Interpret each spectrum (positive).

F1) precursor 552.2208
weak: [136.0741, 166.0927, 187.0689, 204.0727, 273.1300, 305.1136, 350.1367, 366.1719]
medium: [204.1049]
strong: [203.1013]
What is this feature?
Ion formula probably C24H34N5O10+. This scan alone may not settle the call. Eluted at 2.1 min.
Possible structures for C24H33N5O10 [M+H]+ (probability): CC(NC(=O)C(N)CC(=O)O)C(=O)NC(Cc1ccc(O)cc1)C(=O)N1CCCC1C(=O)NC(CO)C(=O)O (0.29); other (0.71)
Annotated peaks: 366.1719: C22H24NO4+

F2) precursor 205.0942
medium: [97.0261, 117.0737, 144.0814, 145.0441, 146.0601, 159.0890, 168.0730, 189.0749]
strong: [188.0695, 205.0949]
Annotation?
Neutral losses: NH3 to 188.0695. Ranked ion formulas (unconfirmed): C11H13N2O2+ (37% of fragment height); C9H14N2NaO2+ (50% of fragment height). Top candidate: [M+H]+ of C11H12N2O2. Under C11H13N2O2+: fragment formulas: 188.0695 C11H10NO2+, 146.0601 C9H8NO+, 144.0814 C10H10N+. Eluted at 0.9 min.

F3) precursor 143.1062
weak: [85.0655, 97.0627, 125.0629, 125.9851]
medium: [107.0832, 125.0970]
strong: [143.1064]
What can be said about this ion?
Ion C8H15O2+, likely [M+H]+ of C8H14O2; structure open. This scan alone may not settle the call. Eluted at 1.7 min.
Possible structures for C8H14O2 [M+H]+ (probability): CCCC1CCCC(=O)O1 (0.20); 2-hydroxy-2,5,5-trimethylcyclopentan-1-one, CC1(C)CCC(C)(O)C1=O (0.04); gamma-Octanolactone, CCCCC1CCC(=O)O1 (0.03); 3,6-Octanedione, CCC(=O)CCC(=O)CC (0.03); other (0.70)
Annotated peaks: 85.0655: C5H9O+ (C3H6O lost); 125.0970: C8H13O+ (H2O lost); 143.1064: precursor

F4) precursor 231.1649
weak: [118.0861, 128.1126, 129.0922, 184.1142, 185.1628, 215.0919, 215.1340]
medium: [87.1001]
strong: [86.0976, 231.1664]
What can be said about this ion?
Small ions: 86.0976 C5H12N+. Often a marker: 86.0976 (leucine or isoleucine immonium); isomers are possible. Eluted at 1.4 min.

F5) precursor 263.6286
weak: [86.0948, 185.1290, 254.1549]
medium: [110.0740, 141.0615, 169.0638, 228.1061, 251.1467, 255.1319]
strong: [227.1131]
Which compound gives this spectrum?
No confident match or formula. Eluted at 1.9 min.

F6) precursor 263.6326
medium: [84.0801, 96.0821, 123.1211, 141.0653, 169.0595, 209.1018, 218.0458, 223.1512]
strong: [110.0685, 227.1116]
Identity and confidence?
No annotation. Eluted at 1.9 min.

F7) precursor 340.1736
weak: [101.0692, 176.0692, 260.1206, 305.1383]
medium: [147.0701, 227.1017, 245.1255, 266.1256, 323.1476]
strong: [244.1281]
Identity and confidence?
Ion formula probably C18H22N5O2+. Much of the strong signal is not assigned to this ion. Eluted at 2.1 min.

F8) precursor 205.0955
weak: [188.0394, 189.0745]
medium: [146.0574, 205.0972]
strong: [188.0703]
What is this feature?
Likely Tryptophan, NC(Cc1c[nH]c2ccccc12)C(=O)O (C11H12N2O2, [M+H]+). Likely class: Indoles and derivatives. This scan alone may not settle the call. Eluted at 1.6 min.
Possible structures for C11H12N2O2 [M+H]+ (probability): Tryptophan, NC(Cc1c[nH]c2ccccc12)C(=O)O (0.72); other (0.28)
Annotated peaks: 188.0703: C11H10NO2+ (NH3 lost); 205.0972: precursor

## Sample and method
Source: Mus musculus
Mass spectrometer: maXis
Preparation in this study: Mouse samples and SA113 culture extracts (EtOAc/CHCl3 or MeOH) analysed by LC-MS on a maXis qTOF instrument.
Group: G2
Title: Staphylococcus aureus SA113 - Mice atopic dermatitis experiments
